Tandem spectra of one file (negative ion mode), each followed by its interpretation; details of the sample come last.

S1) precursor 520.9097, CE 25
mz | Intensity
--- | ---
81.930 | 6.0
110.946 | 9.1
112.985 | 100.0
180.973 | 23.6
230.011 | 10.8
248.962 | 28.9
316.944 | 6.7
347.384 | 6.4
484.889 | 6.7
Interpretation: Reads as inorganic or metal-containing ion. (p = 0.80). RT = 802 s

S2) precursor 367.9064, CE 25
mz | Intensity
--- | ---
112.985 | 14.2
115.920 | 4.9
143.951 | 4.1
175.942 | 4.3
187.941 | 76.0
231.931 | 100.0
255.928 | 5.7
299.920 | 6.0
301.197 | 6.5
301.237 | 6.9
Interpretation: Reads as inorganic or metal-containing ion. (p = 0.80). RT = 817 s

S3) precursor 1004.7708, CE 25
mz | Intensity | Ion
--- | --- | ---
85.089 | 4.1 | 
132.987 | 4.1 | 
279.233 | 100.0 | C18H31O2-
283.265 | 32.5 | C18H35O2-
301.218 | 4.8 | 
742.549 | 4.1 | 
933.324 | 4.6 | 
1004.769 | 71.0 | precursor
Interpretation: Ion formula probably C59H107NO9P-. This ion alone may not settle the call. (p = 0.51). RT = 818 s

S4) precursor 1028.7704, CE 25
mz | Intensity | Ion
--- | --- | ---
259.243 | 7.4 | C19H31-
283.264 | 48.3 | C18H35O2-
303.233 | 100.0 | C20H31O2-
402.244 | 4.1 | C27H32NO2-
742.546 | 8.5 | 
1028.770 | 85.4 | precursor
Interpretation: C61H107NO9P-; most likely C61H108NO9P as [M-H]-. No structure assigned. Class: Glycerophospholipids. (p = 0.99). RT = 807 s.
Structure candidates for C61H108NO9P [M-H]-, most likely first: CCC=CCC=CCC=CCC=CCCCCCCC(=O)OC(COC(=O)CCCCCCCCCCCCCCCCC)COP(=O)(O)OCCNC(=O)CCCCCCCC=CCC=CCCCCC: 0.30; CCC=CCC=CCC=CCC=CCCCCCCC(=O)OCC(COP(=O)(O)OCCNC(=O)CCCCCCCC=CCC=CCCCCC)OC(=O)CCCCCCCCCCCCCCCCC: 0.12; not listed: 0.58

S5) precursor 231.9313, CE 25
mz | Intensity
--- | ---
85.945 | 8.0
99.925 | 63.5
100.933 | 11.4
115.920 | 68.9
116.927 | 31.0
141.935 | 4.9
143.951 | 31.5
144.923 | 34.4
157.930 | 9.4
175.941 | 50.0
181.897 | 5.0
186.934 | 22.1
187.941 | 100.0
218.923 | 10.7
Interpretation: Reads as inorganic or metal-containing ion. (p = 0.80). RT = 814 s

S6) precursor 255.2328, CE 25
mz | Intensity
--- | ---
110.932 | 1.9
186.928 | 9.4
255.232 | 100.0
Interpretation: Reads as inorganic or metal-containing ion. A better scan would help confirm this. (p = 0.78). RT = 819 s

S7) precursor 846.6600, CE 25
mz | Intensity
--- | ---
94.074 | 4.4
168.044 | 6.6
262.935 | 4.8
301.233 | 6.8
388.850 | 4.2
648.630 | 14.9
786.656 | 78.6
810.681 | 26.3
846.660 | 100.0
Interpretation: Ion formula probably C48H93ClNO8-. RT = 806 s

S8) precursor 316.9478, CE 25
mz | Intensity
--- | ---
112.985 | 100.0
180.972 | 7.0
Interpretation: Reads as inorganic or metal-containing ion. A better scan would help confirm this. (p = 0.78). RT = 817 s

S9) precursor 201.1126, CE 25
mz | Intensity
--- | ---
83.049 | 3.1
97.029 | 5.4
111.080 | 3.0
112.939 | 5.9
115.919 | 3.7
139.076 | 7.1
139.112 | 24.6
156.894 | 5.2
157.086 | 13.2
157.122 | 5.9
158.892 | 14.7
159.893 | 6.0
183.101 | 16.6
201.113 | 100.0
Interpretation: Mass differences fit H2O to 183.101, CO2 to 157.122. RT = 816 s

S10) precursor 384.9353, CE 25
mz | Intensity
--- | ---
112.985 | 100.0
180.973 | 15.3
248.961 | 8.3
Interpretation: Reads as salt cluster ion (C6O6F9Na2-). (p = 0.96). RT = 800 s

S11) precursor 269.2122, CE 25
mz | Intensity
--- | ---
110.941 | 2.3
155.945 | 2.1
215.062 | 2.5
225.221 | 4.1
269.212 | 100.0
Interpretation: Ion formula probably C16H29O3-. RT = 831 s

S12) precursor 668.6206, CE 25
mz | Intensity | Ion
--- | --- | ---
364.359 | 6.7 | C24H46NO-
590.591 | 5.0 | 
622.614 | 100.0 | C40H80NO3- loss of CH2O2
Interpretation: Ion formula probably C41H82NO5-. This ion alone may not settle the call. (p = 0.57). RT = 827 s

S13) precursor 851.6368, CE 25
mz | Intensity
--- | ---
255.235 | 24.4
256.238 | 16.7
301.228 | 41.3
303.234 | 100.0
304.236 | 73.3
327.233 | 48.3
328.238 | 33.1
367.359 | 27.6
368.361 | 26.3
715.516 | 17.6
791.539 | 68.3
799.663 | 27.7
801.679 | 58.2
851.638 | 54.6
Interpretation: Ion formula probably C49H89NO8P-. What was isolated is the M+1 isotope of that ion. RT = 804 s

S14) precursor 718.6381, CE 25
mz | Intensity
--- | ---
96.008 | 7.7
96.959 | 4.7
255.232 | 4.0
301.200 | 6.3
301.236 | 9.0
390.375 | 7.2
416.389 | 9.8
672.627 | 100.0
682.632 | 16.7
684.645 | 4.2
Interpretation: The ion is C45H84NO5-. RT = 804 s

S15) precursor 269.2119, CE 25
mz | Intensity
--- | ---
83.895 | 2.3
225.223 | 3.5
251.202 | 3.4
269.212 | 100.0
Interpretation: Ion formula probably C16H29O3-. RT = 802 s

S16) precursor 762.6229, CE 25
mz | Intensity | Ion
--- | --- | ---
112.985 | 100.0 | C2F3O2-
126.904 | 12.5 | 
255.232 | 18.6 | C16H31O2-
283.243 | 9.9 | C21H31-
327.233 | 24.0 | 
452.277 | 4.3 | 
Interpretation: Likely the lipid Cer 42:1;O2 (C42H83NO3, [M+CF3COO]-). This ion alone may not settle the call. (p = 0.84). RT = 819 s

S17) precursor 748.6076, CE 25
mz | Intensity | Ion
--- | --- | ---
112.985 | 100.0 | C2F3O2-
Interpretation: Likely the lipid Cer 41:1;O2 (C41H81NO3, [M+CF3COO]-). This ion alone may not settle the call. (p = 0.86). RT = 829 s

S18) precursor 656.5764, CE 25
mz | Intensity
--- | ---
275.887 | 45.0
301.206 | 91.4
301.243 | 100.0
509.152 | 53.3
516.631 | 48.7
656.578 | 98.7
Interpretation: The ion is C40H79ClNO3-. This ion alone may not settle the call. RT = 805 s

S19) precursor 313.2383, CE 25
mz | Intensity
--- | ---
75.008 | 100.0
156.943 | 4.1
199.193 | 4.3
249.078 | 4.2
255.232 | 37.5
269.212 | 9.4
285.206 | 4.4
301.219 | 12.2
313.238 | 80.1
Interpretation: C18H33O4-; most likely C18H34O4 as [M-H]-. No structure assigned. RT = 815 s

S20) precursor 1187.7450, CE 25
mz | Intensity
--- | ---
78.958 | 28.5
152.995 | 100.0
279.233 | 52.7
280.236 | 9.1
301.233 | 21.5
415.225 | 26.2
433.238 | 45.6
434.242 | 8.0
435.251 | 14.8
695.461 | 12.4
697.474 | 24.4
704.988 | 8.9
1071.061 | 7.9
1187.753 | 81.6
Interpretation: Ion formula probably C63H111O16P2-. What was isolated is the M+2 isotope of that ion. (p = 0.55). RT = 803 s

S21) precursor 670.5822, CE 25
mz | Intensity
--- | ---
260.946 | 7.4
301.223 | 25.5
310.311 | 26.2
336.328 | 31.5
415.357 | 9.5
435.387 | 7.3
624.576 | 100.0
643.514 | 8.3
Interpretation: Mass differences fit CH2O2 to 624.576. Tentative formulas, best first: C40H80NO4S- 0.34. RT = 809 s

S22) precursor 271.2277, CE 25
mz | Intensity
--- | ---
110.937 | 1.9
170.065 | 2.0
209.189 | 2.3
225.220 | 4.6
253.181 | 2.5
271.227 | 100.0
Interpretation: The ion is C16H31O3-. A better scan would help confirm this. RT = 825 s

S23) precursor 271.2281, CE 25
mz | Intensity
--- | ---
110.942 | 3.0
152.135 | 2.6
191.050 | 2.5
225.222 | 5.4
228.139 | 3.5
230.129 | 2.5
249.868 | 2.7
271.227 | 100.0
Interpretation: The ion is C16H31O3-. RT = 799 s

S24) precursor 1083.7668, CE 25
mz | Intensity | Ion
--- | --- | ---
277.780 | 15.2 | 
279.232 | 100.0 | C18H31O2-
283.268 | 21.2 | 
303.232 | 18.9 | C20H31O2-
327.232 | 61.0 | C22H31O2-
786.195 | 18.1 | 
1083.765 | 83.5 | precursor
Interpretation: C64H108O11P-; most likely C64H109O11P as [M-H]-. No structure assigned. Class: Glycerophospholipids. (p = 0.93). RT = 806 s.
Structure candidates for C64H109O11P [M-H]-, most likely first: CCC=CCC=CCC=CCC=CCC=CCC=CCCC(=O)OC(COC(=O)CCCCCCCC=CCC=CCCCCC)COP(=O)(O)OCC(CO)OC(=O)CCCCCCCCCCCCCCCCC: 0.30; CCC=CCC=CCC=CCC=CCC=CCC=CCCC(=O)OCC(COP(=O)(O)OCC(CO)OC(=O)CCCCCCCCCCCCCCCCC)OC(=O)CCCCCCCC=CCC=CCCCCC: 0.09; not listed: 0.61

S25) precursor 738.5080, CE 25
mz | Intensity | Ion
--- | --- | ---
89.023 | 10.7 | 
118.964 | 7.0 | 
138.176 | 6.1 | 
255.233 | 42.3 | C16H31O2-
259.242 | 7.9 | C19H31-
300.168 | 6.0 | 
301.211 | 21.5 | 
303.233 | 100.0 | C20H31O2-
345.995 | 7.1 | 
452.279 | 12.8 | C21H43NO7P-
738.499 | 30.7 | precursor
Interpretation: C41H73NO8P-; most likely C41H74NO8P as [M-H]-. No structure assigned. Class: Glycerophospholipids. (p = 0.96). RT = 816 s

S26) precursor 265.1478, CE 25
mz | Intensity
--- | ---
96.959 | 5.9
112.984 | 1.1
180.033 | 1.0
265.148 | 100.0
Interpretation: Ion formula probably C12H25O4S-. RT = 816 s

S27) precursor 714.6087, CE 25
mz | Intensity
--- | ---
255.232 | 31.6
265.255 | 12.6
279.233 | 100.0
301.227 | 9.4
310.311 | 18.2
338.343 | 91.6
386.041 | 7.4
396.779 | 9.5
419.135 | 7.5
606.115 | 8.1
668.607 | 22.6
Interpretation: Tentative formulas, best first: C42H84NO5S- 0.10. RT = 815 s

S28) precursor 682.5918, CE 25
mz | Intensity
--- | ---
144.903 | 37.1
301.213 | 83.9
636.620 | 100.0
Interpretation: The ion is C42H81ClNO3-. This ion alone may not settle the call. Much of the strong signal is not assigned to this ion. RT = 817 s

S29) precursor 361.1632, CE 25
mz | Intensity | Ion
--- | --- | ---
89.091 | 4.5 | 
124.883 | 5.2 | 
129.915 | 5.1 | 
144.086 | 5.6 | 
220.148 | 6.4 | 
221.154 | 49.0 | C14H21O2-
229.148 | 10.2 | 
236.105 | 100.0 | C13H16O4-•
285.004 | 5.0 | 
293.176 | 83.9 | C17H25O4- loss of CHNaO2
361.163 | 26.3 | precursor
Interpretation: C18H26NaO6-; most likely C17H26O4 as [M-H+HCOONa]-. No structure assigned. This ion alone may not settle the call. (p = 0.87). RT = 815 s

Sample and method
Species: Mus musculus
MS platform: Thermo Q Exactive Plus Orbitrap
Preparation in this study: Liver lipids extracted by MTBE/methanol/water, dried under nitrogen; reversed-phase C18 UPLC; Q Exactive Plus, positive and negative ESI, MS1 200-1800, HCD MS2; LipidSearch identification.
Genotype: wild type
Method: negative mode, reversed phase C18
Material: liver
Treatment: 24 h fasting, no NAC
This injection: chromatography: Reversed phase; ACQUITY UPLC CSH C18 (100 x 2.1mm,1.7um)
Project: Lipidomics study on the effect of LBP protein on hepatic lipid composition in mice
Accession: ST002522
